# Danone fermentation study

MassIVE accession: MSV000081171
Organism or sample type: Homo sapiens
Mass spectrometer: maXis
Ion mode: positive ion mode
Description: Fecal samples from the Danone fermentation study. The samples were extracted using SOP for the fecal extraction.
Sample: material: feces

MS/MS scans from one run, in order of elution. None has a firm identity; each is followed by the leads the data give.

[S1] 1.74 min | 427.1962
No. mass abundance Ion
1 425.156 6
2 391.651 8
3 367.099 9
4 359.088 6
5 356.929 8
6 340.083 8
7 323.085 8
8 293.108 8
9 282.092 11
10 275.030 8
11 267.145 8
12 266.146 16
13 265.142 100 C15H21O4+
14 265.100 17
15 257.026 6
16 247.131 19 C15H19O3+
17 241.145 11
18 241.096 8
19 229.123 6 C15H17O2+
20 217.114 6
21 208.058 7
22 203.107 6 C13H15O2+
23 189.095 9
24 188.064 6
25 187.116 8
26 175.073 12
27 174.986 8 C5H3O7+
28 173.080 6 C8H13O4+
29 171.119 9
30 165.088 7
31 158.073 6
32 145.065 8 C10H9O+
33 141.104 8
34 132.979 6
35 131.085 7 C10H11+
36 130.154 6
Result: Best ion formula, uncertain: C21H31O9+. Confidence 0.83.

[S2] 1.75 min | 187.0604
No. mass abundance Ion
1 187.058 49 C8H11O5+ precursor
2 181.980 6
3 176.020 8
4 173.979 10
5 170.025 8
6 169.087 12
7 169.047 6
8 166.047 12
9 159.970 9
10 156.033 25
11 155.033 100 C7H7O4+ (CH4O lost)
12 153.937 9
13 143.996 7
14 142.055 5
15 141.096 8
16 141.055 28 C7H9O3+ (CH2O2 lost)
17 141.018 5 C6H5O4+ (C2H6O lost)
18 137.018 7
19 128.953 11
20 127.071 9
21 127.038 38 C6H7O3+ (C2H4O2 lost)
22 119.975 10
23 89.940 7
Result: C8H11O5+; most likely C8H10O5 as [M+H]+. No structure assigned. Confidence 0.83.

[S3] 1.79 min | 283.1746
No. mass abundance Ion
1 283.174 85 C12H27O7+ precursor
2 280.989 5
3 268.123 9
4 261.027 5
5 259.040 6
6 258.975 5
7 251.102 8
8 250.935 6
9 249.065 7
10 243.132 7
11 239.152 15
12 235.036 6
13 223.205 6
14 221.142 6
15 217.039 7
16 215.065 7
17 215.026 7
18 213.920 6
19 206.154 9
20 197.127 5
21 196.109 7
22 195.121 6 C8H19O5+ (C4H8O2 lost)
23 182.136 5
24 182.082 7
25 179.068 6
26 177.112 24 C8H17O4+
27 158.996 9
28 151.074 5
29 150.096 7
30 149.068 6
31 141.058 10
32 133.087 77 C6H13O3+
33 119.051 7
34 118.919 5
35 99.080 7 C6H11O+
36 89.060 100 C4H9O2+
Result: [M+H]+ of C12H26O7; best candidate, uncertain: Hexaethylene glycol, OCCOCCOCCOCCOCCOCCO. Confidence 0.58.
Ranked candidates for C12H26O7 [M+H]+: Hexaethylene glycol, OCCOCCOCCOCCOCCOCCO, p=58%; none of these, p=42%

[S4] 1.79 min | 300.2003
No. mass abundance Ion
1 300.204 6 C12H30NO7+ precursor
2 285.183 4
3 284.175 9
4 283.174 100 C12H27O7+ (NH3 lost)
5 283.026 4
6 271.055 5
7 264.047 3
8 260.029 4
9 258.027 8
10 255.058 5
11 253.158 3
12 242.061 3
13 237.000 4
14 236.067 6
15 235.042 7
16 225.083 4
17 210.101 4
18 195.124 4
19 194.081 3
20 177.109 28
21 177.075 5
22 170.109 4
23 169.044 4
24 163.056 4
25 161.987 3
26 159.066 4 C7H11O4+
27 152.104 4
28 147.983 5
29 143.106 3
30 136.087 5
31 133.085 20 C6H13O3+
32 123.039 4
33 121.063 5
34 120.020 4
35 108.075 6
36 89.058 10
Result: [M+NH4]+ of C12H26O7; best candidate, uncertain: Hexaethylene glycol, OCCOCCOCCOCCOCCOCCO. A better scan would help confirm this. Confidence 0.54.
Ranked candidates for C12H26O7 [M+NH4]+: Hexaethylene glycol, OCCOCCOCCOCCOCCOCCO, p=54%; none of these, p=46%

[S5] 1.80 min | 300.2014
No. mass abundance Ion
1 298.178 4
2 284.172 6
3 284.141 4
4 283.175 100 C12H27O7+ (NH3 lost)
5 279.992 5
6 272.040 8
7 263.002 4
8 253.088 4
9 252.931 4
10 242.105 5
11 241.058 4
12 239.151 10
13 236.050 4
14 235.012 4
15 225.045 4
16 206.091 6
17 196.123 5
18 195.121 12
19 183.031 6
20 178.117 5
21 177.110 24
22 166.003 4
23 161.058 4
24 160.003 4
25 155.066 5
26 151.040 5
27 147.043 5
28 143.083 5
29 138.066 4
30 137.059 5 C8H9O2+
31 135.053 5
32 134.086 6
33 133.087 33
34 129.052 4
35 90.064 6
36 89.059 31 C4H9O2+
Result: [M+NH4]+ of C12H26O7; best candidate, uncertain: Hexaethylene glycol, OCCOCCOCCOCCOCCOCCO. Confidence 0.58.
Ranked candidates for C12H26O7 [M+NH4]+: Hexaethylene glycol, OCCOCCOCCOCCOCCOCCO, p=58%; none of these, p=42%

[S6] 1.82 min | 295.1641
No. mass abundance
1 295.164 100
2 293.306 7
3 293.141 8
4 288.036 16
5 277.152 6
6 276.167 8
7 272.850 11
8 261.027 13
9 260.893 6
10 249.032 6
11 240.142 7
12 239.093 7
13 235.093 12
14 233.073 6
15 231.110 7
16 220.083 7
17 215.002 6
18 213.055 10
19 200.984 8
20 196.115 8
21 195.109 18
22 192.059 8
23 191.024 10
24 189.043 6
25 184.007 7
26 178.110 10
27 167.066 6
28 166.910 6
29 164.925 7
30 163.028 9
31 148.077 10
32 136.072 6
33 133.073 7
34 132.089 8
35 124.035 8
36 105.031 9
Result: Best ion formula, uncertain: C15H23N2O4+. A better scan would help confirm this.

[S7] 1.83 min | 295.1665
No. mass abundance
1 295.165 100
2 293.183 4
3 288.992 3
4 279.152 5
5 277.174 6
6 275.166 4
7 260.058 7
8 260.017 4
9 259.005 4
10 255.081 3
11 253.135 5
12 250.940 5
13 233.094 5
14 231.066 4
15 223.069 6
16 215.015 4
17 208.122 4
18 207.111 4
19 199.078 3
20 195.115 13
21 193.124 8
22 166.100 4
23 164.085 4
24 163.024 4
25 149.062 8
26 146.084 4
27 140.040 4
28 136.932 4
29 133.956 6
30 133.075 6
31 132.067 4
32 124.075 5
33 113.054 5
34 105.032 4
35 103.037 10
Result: Best ion formula, uncertain: C15H23N2O4+. A better scan would help confirm this.

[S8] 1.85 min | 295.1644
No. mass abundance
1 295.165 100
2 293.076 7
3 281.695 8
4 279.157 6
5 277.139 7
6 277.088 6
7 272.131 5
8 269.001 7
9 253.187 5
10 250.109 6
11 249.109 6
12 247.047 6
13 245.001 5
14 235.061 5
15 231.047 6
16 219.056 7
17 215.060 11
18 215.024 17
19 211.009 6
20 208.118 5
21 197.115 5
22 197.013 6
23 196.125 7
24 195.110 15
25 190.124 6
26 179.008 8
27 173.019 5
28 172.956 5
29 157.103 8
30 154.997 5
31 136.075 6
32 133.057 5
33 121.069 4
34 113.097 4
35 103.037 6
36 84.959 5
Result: Ion formula C15H23N2O4+; adduct and structure open. A better scan would help confirm this.

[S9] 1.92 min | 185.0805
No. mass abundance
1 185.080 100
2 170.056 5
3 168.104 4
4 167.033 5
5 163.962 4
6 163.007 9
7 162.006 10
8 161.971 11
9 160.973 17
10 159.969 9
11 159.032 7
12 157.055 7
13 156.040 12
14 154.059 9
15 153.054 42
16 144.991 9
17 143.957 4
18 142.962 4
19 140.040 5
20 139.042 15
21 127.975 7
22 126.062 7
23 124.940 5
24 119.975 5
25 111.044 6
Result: C9H13O4+; most likely C9H12O4 as [M+H]+. No structure assigned.

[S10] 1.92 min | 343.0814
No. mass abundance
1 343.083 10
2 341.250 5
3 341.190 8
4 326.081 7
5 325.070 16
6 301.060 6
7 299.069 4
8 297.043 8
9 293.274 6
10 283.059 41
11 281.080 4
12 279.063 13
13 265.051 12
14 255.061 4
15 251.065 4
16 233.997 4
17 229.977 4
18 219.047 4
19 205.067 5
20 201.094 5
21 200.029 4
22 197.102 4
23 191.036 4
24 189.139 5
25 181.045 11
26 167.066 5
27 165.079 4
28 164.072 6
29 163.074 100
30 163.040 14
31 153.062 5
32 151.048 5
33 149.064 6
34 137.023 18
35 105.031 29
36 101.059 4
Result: Best ion formula, uncertain: C18H15O7+. A better scan would help confirm this.

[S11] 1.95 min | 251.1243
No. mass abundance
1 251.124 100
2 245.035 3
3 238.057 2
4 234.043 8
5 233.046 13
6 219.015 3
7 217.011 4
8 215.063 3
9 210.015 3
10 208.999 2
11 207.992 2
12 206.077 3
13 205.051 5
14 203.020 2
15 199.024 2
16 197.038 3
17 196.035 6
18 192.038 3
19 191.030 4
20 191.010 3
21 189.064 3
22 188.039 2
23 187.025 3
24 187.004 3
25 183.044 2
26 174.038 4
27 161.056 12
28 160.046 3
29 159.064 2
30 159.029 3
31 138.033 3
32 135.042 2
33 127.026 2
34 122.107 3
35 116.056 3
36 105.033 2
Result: Best ion formula, uncertain: C12H20NaO4+. A better scan would help confirm this.

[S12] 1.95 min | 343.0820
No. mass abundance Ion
1 341.181 11
2 341.151 6
3 326.080 21 C18H14O6+•
4 325.079 34
5 315.088 7
6 307.149 7
7 302.068 6
8 284.112 5
9 283.059 65 C16H11O5+ (C2H4O2 lost)
10 269.078 8
11 266.051 7
12 265.048 17 C16H9O4+ (C2H6O3 lost)
13 255.066 11 C15H11O4+ (C3H4O3 lost)
14 248.124 6
15 237.052 18
16 224.080 6
17 223.131 5
18 221.143 8
19 209.064 9
20 208.073 8
21 205.047 6
22 195.081 5 C14H11O+
23 192.048 6
24 187.039 16 C11H7O3+
25 185.079 7
26 181.050 22 C9H9O4+
27 177.106 9
28 164.077 23
29 164.037 10
30 163.076 100 C10H11O2+
31 163.041 31
32 162.069 9
33 139.016 5
34 137.021 13
35 105.030 35
36 87.095 6
Result: Best ion formula, uncertain: C18H15O7+. Confidence 0.59.

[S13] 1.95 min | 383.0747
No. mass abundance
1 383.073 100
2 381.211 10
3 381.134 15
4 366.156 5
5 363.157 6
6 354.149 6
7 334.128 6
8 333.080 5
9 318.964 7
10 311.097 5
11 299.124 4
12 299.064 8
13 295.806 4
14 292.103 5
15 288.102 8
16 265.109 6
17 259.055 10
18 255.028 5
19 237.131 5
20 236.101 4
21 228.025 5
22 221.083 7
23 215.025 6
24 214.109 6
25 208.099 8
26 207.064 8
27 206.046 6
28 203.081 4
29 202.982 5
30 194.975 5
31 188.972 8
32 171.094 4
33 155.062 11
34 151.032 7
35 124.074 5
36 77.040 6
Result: Best ion formula, uncertain: C18H16NaO8+. Another ion of the same compound would help confirm this.

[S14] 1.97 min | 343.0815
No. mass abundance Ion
1 343.079 5 C18H15O7+ precursor
2 341.172 8
3 326.076 5
4 325.068 7 C18H13O6+ (H2O lost)
5 324.237 3
6 318.364 3
7 302.075 5
8 299.102 4
9 296.111 3
10 284.061 4
11 283.059 26 C16H11O5+ (C2H4O2 lost)
12 271.003 3
13 265.052 10
14 256.066 8
15 255.063 6
16 241.073 4
17 239.144 3
18 237.051 14
19 228.078 3
20 213.166 4
21 209.122 3
22 209.063 3
23 207.755 3
24 207.068 7
25 205.044 3
26 199.072 3
27 181.047 3
28 167.088 3
29 164.080 11
30 164.059 3
31 163.075 100 C10H11O2+
32 163.042 7
33 159.082 3
34 137.025 13
35 116.072 3
36 105.033 33 C7H5O+
Result: Best ion formula, uncertain: C18H15O7+. Confidence 0.59.

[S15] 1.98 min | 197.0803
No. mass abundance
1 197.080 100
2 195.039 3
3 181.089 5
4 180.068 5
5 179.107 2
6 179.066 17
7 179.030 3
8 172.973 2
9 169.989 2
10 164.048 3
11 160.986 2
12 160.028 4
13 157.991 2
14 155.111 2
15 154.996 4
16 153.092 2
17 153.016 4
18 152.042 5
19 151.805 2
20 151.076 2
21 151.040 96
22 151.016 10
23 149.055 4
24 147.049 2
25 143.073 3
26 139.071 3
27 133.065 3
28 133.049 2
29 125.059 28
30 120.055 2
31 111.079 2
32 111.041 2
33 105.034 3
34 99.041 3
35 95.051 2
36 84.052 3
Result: Ion formula C10H13O4+; adduct and structure open. A better scan would help confirm this.

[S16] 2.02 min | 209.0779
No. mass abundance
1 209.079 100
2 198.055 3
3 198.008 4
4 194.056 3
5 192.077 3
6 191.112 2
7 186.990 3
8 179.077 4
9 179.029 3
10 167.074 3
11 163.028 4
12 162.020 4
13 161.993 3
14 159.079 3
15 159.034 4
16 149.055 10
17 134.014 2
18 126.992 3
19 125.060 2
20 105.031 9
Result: Best ion formula, uncertain: C9H14NaO4+. A better scan would help confirm this.
